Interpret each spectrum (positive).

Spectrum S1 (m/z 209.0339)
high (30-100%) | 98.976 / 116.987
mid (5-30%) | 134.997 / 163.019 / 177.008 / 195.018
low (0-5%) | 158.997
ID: Reads as calcium adduct ion (CaC5H13O6+). RT = 5.0 min

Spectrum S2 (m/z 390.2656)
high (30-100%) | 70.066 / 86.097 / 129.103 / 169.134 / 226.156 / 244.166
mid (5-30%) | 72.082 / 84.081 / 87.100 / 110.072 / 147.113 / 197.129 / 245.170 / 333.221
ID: Small ions: 169.134 C9H17N2O+, 147.113 C6H15N2O2+, 129.103 C6H13N2O+, 110.072 C5H8N3+, 86.097 C5H12N+, 84.081 C5H10N+. Often a marker: 86.097 (leucine or isoleucine immonium), 84.081 (lysine or pipecolate immonium); isomers are possible. RT = 5.0 min

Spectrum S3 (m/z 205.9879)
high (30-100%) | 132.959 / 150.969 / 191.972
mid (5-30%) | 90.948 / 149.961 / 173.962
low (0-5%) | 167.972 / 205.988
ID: Reads as inorganic or metal-containing ion. RT = 5.1 min

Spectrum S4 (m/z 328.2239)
high (30-100%) | 70.066 [C4H8N+] / 86.097 [C5H12N+] / 116.071 [C5H10NO2+] / 229.155 [C11H21N2O3+ loss of C5H9NO]
mid (5-30%) | 56.050 [C3H6N+] / 72.082 [C4H10N+] / 104.054 / 129.103 [C6H13N2O+] / 169.134 [C9H17N2O+] / 185.166 [C10H21N2O+] / 197.129 [C10H17N2O2+] / 213.160 [C11H21N2O2+] / 244.166 [C11H22N3O3+ loss of C5H8O] / 328.223 [precursor]
ID: [M+H]+ of C16H29N3O4; a weak lead is Leu-Val-Pro, CC(C)CC(N)C(=O)NC(C(=O)N1CCCC1C(=O)O)C(C)C or something close to it. Class: Carboxylic acids and derivatives. RT = 5.1 min.
Chance of each structure for C16H29N3O4 [M+H]+: Ile-Val-Pro, CCC(C)C(N)C(=O)NC(C(=O)N1CCCC1C(=O)O)C(C)C: 14%; Leu-Val-Pro, CC(C)CC(N)C(=O)NC(C(=O)N1CCCC1C(=O)O)C(C)C: 6%; Val-Ile-Pro, CCC(C)C(NC(=O)C(N)C(C)C)C(=O)N1CCCC1C(=O)O: 6%; none of these: 74%

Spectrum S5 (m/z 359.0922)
high (30-100%) | 317.082 [C20H13O4+ loss of C2H2O] / 335.092
mid (5-30%) | 98.976 / 285.059 / 299.071 [C20H11O3+ loss of C2H4O2] / 303.069 / 359.092 [precursor]
ID: Ion formula probably C22H15O5+. RT = 5.1 min

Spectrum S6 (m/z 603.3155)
high (30-100%) | 70.066 [C4H8N+] / 244.130 [C10H18N3O4+] / 603.316 [precursor]
mid (5-30%) | 136.076 [C8H10NO+] / 147.077 [C5H11N2O3+] / 169.134 [C9H17N2O+] / 197.129 [C10H17N2O2+] / 227.103 [C10H15N2O4+] / 233.129 [C13H17N2O2+] / 407.194 [C19H27N4O6+]
low (0-5%) | 130.050 [C5H8NO3+] / 261.124 [C14H17N2O3+] / 360.192 [C19H26N3O4+] / 504.247 [C24H34N5O7+ loss of C5H9NO]
ID: [M+H]+ of C29H42N6O8; a weak lead is CC(C)C(N)C(=O)N1CCCC1C(=O)NC(Cc1ccc(O)cc1)C(=O)N1CCCC1C(=O)NC(CCC(N)=O)C(=O)O or something close to it. RT = 5.1 min.
Chance of each structure for C29H42N6O8 [M+H]+: CC(C)C(N)C(=O)N1CCCC1C(=O)NC(Cc1ccc(O)cc1)C(=O)N1CCCC1C(=O)NC(CCC(N)=O)C(=O)O: 55%; none of these: 45%

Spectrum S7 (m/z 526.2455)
high (30-100%) | 84.082 [C5H10N+] / 110.072 [C5H8N3+]
mid (5-30%) | 70.066 [C4H8N+] / 129.103 [C6H13N2O+] / 244.130 [C10H18N3O4+] / 248.151 / 266.162 [C12H20N5O2+] / 377.194 [C17H25N6O4+] / 395.205 [C17H27N6O5+] / 526.243 [precursor]
low (0-5%) | 245.133
ID: Ion formula probably C22H36N7O6S+. RT = 5.1 min

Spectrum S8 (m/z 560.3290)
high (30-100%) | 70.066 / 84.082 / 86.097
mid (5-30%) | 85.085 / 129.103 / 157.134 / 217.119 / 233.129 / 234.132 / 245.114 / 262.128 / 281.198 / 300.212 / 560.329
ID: Small ions: 157.134 C8H17N2O+, 129.103 C6H13N2O+, 86.097 C5H12N+, 84.082 C5H10N+. Often a marker: 86.097 (leucine or isoleucine immonium), 84.082 (lysine or pipecolate immonium); isomers are possible. RT = 5.1 min

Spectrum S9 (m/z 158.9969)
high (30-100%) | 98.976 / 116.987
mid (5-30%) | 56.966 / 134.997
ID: Reads as inorganic or metal-containing ion. RT = 5.1 min

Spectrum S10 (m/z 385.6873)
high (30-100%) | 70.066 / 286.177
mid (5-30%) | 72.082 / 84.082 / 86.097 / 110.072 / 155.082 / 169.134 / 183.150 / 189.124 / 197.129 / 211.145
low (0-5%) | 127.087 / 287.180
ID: Small ions: 169.134 C9H17N2O+, 155.082 C7H11N2O2+, 110.072 C5H8N3+, 86.097 C5H12N+, 84.082 C5H10N+. Often a marker: 110.072 (histidine immonium), 86.097 (leucine or isoleucine immonium); isomers are possible. RT = 5.1 min

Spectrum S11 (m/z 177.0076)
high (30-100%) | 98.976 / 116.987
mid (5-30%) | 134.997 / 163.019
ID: Reads as calcium adduct ion (CaC4H9O5+). RT = 5.1 min

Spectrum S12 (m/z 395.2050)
high (30-100%) | 70.066 [C4H8N+] / 110.072 [C5H8N3+] / 129.103 [C6H13N2O+]
mid (5-30%) | 72.082 [C4H10N+] / 84.082 [C5H10N+] / 86.097 [C5H12N+] / 167.082 [C8H11N2O2+] / 244.166 / 248.152 [C12H18N5O+] / 266.162 [C12H20N5O2+] / 314.170 / 334.048 / 377.193 [C17H25N6O4+ loss of H2O] / 395.206 [precursor]
ID: Ion formula probably C17H27N6O5+. RT = 5.1 min

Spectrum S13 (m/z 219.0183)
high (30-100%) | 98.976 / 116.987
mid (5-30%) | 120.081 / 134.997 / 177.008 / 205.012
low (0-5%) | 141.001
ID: Formula candidates: C4H13O6P2+ (36% of fragment height). Mass differences fit C2H2O to 177.008. RT = 5.2 min

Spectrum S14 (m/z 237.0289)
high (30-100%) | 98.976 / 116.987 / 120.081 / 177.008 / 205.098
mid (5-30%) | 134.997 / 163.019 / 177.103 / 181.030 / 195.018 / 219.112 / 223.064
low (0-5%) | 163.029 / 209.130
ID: Reads as calcium adduct ion (CaC7H12NO4Na+). A better scan would help confirm this. RT = 5.2 min

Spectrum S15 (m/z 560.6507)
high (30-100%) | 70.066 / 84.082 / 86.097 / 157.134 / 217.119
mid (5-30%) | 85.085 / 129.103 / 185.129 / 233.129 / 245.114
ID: Small ions: 157.134 C8H17N2O+, 129.103 C6H13N2O+, 86.097 C5H12N+, 84.082 C5H10N+. Often a marker: 86.097 (leucine or isoleucine immonium), 84.082 (lysine or pipecolate immonium); isomers are possible. RT = 5.2 min

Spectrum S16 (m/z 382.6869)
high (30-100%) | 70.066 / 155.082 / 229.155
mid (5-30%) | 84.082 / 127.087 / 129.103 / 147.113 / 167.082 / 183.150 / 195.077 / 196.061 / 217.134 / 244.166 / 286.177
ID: Small ions: 167.082 C8H11N2O2+, 155.082 C7H11N2O2+, 147.113 C6H15N2O2+, 129.103 C6H13N2O+, 127.087 C6H11N2O+, 84.082 C5H10N+. RT = 5.2 min

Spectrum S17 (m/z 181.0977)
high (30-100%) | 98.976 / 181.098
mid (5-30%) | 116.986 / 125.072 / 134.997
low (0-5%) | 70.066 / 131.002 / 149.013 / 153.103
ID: Ion formula C9H13N2O2+; adduct and structure open. Possibly formed in the source. RT = 5.2 min

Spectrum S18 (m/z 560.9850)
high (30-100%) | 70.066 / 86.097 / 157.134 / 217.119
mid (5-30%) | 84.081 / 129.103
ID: Small ions: 157.134 C8H17N2O+, 129.103 C6H13N2O+, 86.097 C5H12N+, 84.081 C5H10N+. Often a marker: 86.097 (leucine or isoleucine immonium), 84.081 (lysine or pipecolate immonium); isomers are possible. RT = 5.2 min

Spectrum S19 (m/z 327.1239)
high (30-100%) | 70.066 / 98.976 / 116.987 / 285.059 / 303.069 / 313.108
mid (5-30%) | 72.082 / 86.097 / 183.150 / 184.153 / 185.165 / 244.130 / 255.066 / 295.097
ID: Mass differences fit CH4O to 295.097. Small ions: 86.097 C5H12N+. Often a marker: 86.097 (leucine or isoleucine immonium); isomers are possible. RT = 5.2 min

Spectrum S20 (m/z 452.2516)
high (30-100%) | 84.082 [C5H10N+] / 153.139 [C9H17N2+] / 181.134 [C10H17N2O+] / 209.129 [C11H17N2O2+] / 256.130 [C11H18N3O4+]
mid (5-30%) | 70.066 [C4H8N+] / 110.072 [C5H8N3+] / 116.071 [C5H10NO2+] / 244.129 [C10H18N3O4+] / 452.252 [precursor]
low (0-5%) | 72.082 [C4H10N+]
ID: Ion formula probably C21H34N5O6+. Another ion of the same compound would help confirm this. RT = 5.2 min

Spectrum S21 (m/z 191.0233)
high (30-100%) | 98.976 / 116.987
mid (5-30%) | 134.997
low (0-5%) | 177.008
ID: Reads as calcium adduct ion (CaC5H11O5+). RT = 5.3 min

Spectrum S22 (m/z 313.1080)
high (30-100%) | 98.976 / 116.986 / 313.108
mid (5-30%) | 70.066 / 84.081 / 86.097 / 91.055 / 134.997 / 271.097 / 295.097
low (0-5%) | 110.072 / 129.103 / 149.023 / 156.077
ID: Mass differences fit H2O to 295.097. Small ions: 149.023 C8H5O3+, 91.055 C7H7+, 86.097 C5H12N+, 84.081 C5H10N+. Often a marker: 91.055 (benzyl or tropylium); isomers are possible. RT = 5.3 min

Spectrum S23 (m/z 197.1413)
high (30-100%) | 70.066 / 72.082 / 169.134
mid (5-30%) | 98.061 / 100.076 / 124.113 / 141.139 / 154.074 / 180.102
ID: Small ions: 169.134 C9H17N2O+, 141.139 C8H17N2+, 124.113 C8H14N+, 100.076 C5H10NO+, 98.061 C5H8NO+. RT = 5.3 min

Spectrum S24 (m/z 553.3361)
high (30-100%) | 70.066 [C4H8N+] / 229.155 [C11H21N2O3+] / 244.130 [C10H18N3O4+] / 553.336 [precursor]
mid (5-30%) | 86.097 [C5H12N+] / 87.056 [C3H7N2O+] / 147.077 [C5H11N2O3+] / 183.150 [C10H19N2O+] / 211.145 [C11H19N2O2+] / 212.104 [C9H14N3O3+] / 325.188 [C15H25N4O4+] / 326.208 [C16H28N3O4+] / 343.198 [C15H27N4O5+] / 440.254
ID: Ion C26H45N6O7+, likely [M+H]+ of C26H44N6O7; structure open. RT = 5.3 min.
Chance of each structure for C26H44N6O7 [M+H]+: CC(C)CC(N)C(=O)N1CCCC1C(=O)NC(C(=O)N1CCCC1C(=O)NC(CCC(N)=O)C(=O)O)C(C)C: 20%; none of these: 80%

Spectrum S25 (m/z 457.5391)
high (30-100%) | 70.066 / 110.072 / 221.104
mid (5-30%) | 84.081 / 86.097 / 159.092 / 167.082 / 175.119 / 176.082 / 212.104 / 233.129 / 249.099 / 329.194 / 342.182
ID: Small ions: 167.082 C8H11N2O2+, 159.092 C10H11N2+, 110.072 C5H8N3+, 86.097 C5H12N+, 84.081 C5H10N+. Often a marker: 110.072 (histidine immonium); isomers are possible. RT = 5.3 min

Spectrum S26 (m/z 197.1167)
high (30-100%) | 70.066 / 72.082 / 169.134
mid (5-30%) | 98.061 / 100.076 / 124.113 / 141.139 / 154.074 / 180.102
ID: Small ions: 124.113 C8H14N+. RT = 5.3 min

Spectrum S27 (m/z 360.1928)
high (30-100%) | 70.066 [C4H8N+] / 263.140 [C14H19N2O3+ loss of C5H7NO] / 360.193 [precursor]
mid (5-30%) | 104.053 / 126.056 [C6H8NO2+] / 217.134 [C13H17N2O+] / 229.155 [C11H21N2O3+] / 245.129 [C14H17N2O2+]
low (0-5%) | 98.061 [C5H8NO+] / 116.071 [C5H10NO2+] / 146.118 [C7H16NO2+]
ID: [M+H]+ of C19H25N3O4; a weak lead is Pro-Pro-Phe, O=C(O)C(Cc1ccccc1)NC(=O)C1CCCN1C(=O)C1CCCN1 or something close to it. RT = 5.3 min.
Chance of each structure for C19H25N3O4 [M+H]+: Pro-Pro-Phe, O=C(O)C(Cc1ccccc1)NC(=O)C1CCCN1C(=O)C1CCCN1: 34%; Pro-Phe-Pro, O=C(NC(Cc1ccccc1)C(=O)N1CCCC1C(=O)O)C1CCCN1: 4%; none of these: 62%

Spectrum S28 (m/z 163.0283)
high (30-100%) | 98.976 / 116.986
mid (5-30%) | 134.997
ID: Reads as inorganic or metal-containing ion. RT = 5.3 min

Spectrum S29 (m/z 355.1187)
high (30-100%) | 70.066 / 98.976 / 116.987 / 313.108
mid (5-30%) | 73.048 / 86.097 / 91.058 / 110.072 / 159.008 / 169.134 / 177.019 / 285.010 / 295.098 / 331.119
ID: Mass differences fit C2H2O to 313.108, C2H4O2 to 295.098. Small ions: 169.134 C9H17N2O+, 110.072 C5H8N3+, 86.097 C5H12N+. Often a marker: 110.072 (histidine immonium), 86.097 (leucine or isoleucine immonium); isomers are possible. RT = 5.3 min

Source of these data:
Species: Pseudomonas fluorescens
Acquired on: Q Exactive
Preparation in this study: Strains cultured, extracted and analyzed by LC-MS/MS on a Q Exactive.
Strain: FW300-N2E3
Study: Tiny Earth JGI strains Batch 1
MassIVE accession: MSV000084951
